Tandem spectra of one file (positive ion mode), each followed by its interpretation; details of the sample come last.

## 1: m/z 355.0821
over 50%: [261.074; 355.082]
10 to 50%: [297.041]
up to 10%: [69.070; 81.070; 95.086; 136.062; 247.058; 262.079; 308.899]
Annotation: By mass alone: 136.062 C5H6N5+, 95.086 C7H11+, 81.070 C6H9+, 69.070 C5H9+. Ranked ion formulas (unconfirmed): C20H19O2S2+ (score 0.20, explains 76%). Elutes at 44 s.

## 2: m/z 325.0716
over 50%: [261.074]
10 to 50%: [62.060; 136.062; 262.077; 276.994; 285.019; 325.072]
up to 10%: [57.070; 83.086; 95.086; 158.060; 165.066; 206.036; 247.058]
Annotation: By mass alone: 136.062 C5H6N5+, 95.086 C7H11+, 83.086 C6H11+, 62.060 C2H8NO+, 57.070 C4H9+. Elutes at 60 s.

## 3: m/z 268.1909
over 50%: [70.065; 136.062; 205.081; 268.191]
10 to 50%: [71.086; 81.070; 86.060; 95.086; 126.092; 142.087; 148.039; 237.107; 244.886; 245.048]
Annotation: Ion formula C15H26NO3+; adduct and structure open. Elutes at 79 s.
Annotated peaks: 70.065 = C4H8N+ loss of C11H18O3; 71.086 = C5H11+ loss of C10H15NO3; 81.070 = C6H9+ loss of C9H17NO3; 86.060 = C4H8NO+ loss of C11H18O2; 95.086 = C7H11+ loss of C8H15NO3; 126.092 = C7H12NO+ loss of C8H14O2; 142.087 = C7H12NO2+ loss of C8H14O; 268.191 = C15H26NO3+ precursor

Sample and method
Organism: Alternaria
Instrument: Q Exactive
Preparation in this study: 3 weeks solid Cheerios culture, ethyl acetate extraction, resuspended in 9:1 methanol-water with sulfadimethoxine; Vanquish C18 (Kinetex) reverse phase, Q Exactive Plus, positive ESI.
Time: 3 weeks
Material: fungal culture extract
Method: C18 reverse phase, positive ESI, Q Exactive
Extract: ethyl acetate
Study: Chemical and Genetic Fungal Diversity
MassIVE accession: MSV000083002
